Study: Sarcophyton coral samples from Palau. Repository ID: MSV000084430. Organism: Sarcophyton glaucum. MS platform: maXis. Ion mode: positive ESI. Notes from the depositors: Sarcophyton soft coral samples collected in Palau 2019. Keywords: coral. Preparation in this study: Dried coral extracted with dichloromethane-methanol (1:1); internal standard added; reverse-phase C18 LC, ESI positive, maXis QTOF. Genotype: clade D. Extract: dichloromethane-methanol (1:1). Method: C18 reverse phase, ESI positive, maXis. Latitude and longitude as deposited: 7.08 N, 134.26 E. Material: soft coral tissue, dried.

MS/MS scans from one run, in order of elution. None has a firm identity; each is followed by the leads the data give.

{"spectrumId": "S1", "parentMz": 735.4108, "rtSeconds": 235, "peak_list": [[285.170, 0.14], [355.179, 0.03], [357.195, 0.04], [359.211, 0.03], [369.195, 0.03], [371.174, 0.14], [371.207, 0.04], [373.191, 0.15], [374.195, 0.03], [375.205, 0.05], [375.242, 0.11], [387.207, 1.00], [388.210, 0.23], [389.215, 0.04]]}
Tentative formulas, best first: C35H63N2O12S+ (100% of fragment height). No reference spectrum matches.

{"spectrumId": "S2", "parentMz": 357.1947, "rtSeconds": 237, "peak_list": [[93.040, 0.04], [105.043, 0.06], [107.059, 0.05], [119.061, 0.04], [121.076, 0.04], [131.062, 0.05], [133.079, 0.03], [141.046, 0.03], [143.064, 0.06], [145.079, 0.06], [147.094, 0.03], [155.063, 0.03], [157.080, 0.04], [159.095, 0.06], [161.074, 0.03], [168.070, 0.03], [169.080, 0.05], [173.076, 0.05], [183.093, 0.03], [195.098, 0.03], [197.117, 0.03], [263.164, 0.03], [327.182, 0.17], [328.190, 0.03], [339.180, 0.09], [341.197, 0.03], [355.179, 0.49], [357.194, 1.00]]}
Small ions: 119.061 C7H7N2+. No confident formula. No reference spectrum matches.

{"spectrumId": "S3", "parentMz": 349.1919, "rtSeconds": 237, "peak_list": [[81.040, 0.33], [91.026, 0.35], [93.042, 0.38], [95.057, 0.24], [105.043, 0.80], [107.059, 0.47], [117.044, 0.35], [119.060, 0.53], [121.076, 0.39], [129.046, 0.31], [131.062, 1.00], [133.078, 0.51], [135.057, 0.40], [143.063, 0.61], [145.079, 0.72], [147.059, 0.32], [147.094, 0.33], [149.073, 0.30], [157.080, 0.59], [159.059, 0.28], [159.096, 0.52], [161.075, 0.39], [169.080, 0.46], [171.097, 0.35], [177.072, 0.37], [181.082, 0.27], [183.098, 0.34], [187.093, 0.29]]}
Small ions: 119.060 C7H7N2+. No confident formula. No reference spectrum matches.

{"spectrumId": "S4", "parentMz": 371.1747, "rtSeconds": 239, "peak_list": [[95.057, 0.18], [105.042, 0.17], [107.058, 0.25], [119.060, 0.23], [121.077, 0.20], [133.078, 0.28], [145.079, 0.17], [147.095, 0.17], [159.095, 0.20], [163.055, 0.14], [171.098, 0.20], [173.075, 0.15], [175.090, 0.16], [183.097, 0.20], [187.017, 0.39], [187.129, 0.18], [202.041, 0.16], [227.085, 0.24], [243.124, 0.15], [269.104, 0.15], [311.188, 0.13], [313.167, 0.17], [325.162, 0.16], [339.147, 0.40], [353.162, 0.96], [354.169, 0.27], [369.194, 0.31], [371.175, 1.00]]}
Mass differences fit CH4O to 339.147. Small ions: 119.060 C7H7N2+. No confident formula. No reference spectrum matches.

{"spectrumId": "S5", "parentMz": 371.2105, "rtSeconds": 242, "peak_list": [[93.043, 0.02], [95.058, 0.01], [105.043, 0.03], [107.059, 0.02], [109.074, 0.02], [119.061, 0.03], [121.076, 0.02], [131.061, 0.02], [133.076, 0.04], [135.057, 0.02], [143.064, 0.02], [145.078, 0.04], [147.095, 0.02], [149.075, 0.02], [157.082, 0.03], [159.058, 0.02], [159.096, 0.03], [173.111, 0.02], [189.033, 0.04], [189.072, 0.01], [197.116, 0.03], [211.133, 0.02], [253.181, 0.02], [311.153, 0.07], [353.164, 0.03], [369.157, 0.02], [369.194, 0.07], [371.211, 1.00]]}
Tentative formulas, best first: C18H32N2O4P+ (49% of fragment height). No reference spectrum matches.

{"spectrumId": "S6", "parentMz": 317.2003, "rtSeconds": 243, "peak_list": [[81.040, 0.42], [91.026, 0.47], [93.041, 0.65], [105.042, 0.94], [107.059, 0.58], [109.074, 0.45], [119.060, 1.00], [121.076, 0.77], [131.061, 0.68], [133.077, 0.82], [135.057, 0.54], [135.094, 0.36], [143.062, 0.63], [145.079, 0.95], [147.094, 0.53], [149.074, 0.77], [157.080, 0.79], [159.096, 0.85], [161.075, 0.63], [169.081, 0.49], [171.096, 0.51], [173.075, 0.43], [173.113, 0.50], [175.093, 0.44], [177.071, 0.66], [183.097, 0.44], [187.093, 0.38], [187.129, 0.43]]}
Small ions: 119.060 C7H7N2+. No confident formula. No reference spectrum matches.

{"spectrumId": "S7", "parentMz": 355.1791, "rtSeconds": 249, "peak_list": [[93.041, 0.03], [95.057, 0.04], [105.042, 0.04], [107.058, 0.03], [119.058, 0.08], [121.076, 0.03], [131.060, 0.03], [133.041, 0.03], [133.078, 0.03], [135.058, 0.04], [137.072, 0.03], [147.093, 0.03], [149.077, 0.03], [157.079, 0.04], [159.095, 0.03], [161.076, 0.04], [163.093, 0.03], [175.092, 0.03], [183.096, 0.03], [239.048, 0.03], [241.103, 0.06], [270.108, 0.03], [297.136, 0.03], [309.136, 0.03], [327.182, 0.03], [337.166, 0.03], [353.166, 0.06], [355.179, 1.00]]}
Mass differences fit CO to 327.182, C2H6O to 309.136. No confident formula. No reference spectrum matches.

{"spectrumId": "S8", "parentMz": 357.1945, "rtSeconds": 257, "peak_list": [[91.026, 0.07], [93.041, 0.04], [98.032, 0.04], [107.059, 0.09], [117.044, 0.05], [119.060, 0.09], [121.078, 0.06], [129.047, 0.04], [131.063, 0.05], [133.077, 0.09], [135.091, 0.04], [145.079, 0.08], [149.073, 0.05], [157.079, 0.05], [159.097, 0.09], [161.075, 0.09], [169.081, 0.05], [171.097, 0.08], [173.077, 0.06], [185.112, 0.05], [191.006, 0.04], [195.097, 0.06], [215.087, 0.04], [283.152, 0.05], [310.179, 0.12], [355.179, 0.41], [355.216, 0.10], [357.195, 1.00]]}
Small ions: 119.060 C7H7N2+. Tentative formulas, best first: C17H30N2O4P+ (30% of fragment height). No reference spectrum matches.

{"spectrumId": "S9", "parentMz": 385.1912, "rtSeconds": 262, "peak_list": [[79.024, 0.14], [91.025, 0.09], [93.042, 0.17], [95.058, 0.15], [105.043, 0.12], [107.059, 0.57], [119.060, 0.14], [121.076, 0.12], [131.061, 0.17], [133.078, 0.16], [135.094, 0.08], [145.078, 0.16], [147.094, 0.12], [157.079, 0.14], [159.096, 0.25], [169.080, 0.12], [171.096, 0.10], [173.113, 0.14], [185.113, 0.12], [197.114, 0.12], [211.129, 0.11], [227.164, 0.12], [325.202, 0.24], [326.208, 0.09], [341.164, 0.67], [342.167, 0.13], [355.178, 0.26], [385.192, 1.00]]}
Small ions: 119.060 C7H7N2+. No confident formula. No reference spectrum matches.

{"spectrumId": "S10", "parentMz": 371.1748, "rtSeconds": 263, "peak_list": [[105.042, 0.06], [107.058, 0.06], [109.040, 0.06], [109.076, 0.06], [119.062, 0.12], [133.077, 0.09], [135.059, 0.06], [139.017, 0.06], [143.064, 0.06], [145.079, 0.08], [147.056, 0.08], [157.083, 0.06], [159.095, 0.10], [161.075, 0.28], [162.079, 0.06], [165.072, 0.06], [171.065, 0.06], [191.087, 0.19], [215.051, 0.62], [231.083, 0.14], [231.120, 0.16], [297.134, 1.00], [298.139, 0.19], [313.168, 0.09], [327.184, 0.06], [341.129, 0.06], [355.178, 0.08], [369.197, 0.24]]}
Small ions: 109.076 C6H9N2+, 109.040 C5H5N2O+. No confident formula. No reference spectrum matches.

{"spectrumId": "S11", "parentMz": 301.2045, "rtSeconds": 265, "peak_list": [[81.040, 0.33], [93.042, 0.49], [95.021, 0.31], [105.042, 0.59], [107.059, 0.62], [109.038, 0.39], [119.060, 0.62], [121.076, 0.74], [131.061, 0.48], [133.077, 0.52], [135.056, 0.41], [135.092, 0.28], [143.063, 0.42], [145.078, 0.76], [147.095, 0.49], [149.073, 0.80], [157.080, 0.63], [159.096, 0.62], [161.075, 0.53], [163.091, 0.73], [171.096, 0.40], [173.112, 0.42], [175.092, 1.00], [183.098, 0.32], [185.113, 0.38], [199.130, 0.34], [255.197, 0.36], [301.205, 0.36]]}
Small ions: 135.092 C8H11N2+. No confident formula. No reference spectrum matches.

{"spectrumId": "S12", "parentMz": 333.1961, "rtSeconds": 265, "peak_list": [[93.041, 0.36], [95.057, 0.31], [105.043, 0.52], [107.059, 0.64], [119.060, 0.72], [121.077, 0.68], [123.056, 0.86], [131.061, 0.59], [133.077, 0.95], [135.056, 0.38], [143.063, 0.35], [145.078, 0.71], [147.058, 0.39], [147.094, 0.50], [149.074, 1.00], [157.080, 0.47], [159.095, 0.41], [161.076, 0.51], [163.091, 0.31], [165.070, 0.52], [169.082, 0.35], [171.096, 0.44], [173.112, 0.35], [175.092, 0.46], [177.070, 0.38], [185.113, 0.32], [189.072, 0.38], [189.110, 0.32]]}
Small ions: 165.070 C13H9+, 123.056 C6H7N2O+, 119.060 C7H7N2+. No confident formula. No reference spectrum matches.

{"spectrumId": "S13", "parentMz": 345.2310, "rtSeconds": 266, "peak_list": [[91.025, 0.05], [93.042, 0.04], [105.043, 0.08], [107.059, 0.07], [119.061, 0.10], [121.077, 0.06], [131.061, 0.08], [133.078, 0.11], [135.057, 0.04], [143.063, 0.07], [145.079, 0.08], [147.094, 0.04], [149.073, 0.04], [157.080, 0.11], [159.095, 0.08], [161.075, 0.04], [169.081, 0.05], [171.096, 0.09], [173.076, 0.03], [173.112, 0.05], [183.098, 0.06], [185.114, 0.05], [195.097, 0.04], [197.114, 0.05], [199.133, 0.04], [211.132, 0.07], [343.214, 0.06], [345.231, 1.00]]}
Small ions: 119.061 C7H7N2+. No confident formula. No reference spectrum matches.

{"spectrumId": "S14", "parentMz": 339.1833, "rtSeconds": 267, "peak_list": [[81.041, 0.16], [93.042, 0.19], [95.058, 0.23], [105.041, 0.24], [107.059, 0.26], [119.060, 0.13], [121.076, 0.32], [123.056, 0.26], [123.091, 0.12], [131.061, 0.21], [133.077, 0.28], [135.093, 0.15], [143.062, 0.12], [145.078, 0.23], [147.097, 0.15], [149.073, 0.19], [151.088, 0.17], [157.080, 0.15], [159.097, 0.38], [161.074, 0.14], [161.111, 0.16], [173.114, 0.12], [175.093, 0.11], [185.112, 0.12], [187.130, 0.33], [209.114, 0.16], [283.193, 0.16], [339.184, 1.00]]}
Small ions: 123.091 C7H11N2+, 119.060 C7H7N2+. No confident formula. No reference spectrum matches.

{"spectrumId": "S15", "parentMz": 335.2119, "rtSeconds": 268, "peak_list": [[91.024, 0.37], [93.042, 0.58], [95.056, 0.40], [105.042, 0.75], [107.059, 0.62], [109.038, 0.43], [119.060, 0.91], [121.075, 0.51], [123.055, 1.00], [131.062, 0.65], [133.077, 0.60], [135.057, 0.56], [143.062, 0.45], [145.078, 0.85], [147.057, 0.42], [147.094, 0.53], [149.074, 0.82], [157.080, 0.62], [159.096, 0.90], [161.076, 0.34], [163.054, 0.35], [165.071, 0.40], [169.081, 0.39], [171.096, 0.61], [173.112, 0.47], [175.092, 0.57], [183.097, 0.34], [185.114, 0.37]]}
Small ions: 123.055 C6H7N2O+, 119.060 C7H7N2+. No confident formula. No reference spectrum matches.

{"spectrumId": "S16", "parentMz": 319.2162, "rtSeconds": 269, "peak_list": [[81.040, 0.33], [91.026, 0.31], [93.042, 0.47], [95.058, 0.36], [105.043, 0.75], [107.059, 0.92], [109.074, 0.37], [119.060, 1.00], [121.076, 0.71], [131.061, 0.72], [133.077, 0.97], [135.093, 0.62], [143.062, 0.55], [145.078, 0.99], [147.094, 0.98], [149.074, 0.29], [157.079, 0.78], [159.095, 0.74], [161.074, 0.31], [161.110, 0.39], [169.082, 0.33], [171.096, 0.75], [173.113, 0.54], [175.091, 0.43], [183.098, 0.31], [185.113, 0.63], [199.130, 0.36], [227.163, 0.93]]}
Small ions: 119.060 C7H7N2+. No confident formula. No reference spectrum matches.

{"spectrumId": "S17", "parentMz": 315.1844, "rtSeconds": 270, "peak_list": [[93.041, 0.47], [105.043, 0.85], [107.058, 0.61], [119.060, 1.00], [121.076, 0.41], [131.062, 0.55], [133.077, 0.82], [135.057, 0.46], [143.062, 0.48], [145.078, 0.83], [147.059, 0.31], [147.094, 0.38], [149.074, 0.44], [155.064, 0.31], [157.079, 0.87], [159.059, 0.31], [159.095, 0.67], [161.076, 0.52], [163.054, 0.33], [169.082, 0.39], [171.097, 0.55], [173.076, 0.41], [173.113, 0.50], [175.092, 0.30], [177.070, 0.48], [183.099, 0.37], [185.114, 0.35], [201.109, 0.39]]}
Small ions: 119.060 C7H7N2+. No confident formula. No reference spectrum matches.

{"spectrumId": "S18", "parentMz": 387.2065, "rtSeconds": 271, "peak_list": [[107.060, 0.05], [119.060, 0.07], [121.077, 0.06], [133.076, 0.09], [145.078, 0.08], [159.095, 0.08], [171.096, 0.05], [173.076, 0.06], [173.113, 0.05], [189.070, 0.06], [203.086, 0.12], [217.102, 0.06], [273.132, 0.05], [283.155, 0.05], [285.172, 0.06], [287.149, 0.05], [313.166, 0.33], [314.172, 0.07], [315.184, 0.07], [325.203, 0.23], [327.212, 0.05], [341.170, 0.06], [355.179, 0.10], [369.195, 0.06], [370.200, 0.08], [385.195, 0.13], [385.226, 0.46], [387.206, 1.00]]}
Mass differences fit H2O to 369.195, CH4O to 355.179. Small ions: 119.060 C7H7N2+, 107.060 C6H7N2+. No confident formula. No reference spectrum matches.

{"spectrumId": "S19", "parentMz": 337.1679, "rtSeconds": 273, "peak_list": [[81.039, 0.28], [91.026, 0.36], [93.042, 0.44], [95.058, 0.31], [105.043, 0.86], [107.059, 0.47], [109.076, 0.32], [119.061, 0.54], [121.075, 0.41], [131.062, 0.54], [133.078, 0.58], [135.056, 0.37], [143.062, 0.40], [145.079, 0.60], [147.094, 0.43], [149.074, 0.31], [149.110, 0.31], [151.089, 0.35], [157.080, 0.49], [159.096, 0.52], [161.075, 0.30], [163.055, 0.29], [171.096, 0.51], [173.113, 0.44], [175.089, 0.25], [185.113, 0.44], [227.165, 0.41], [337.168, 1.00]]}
Small ions: 119.061 C7H7N2+, 109.076 C6H9N2+. No confident formula. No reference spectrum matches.
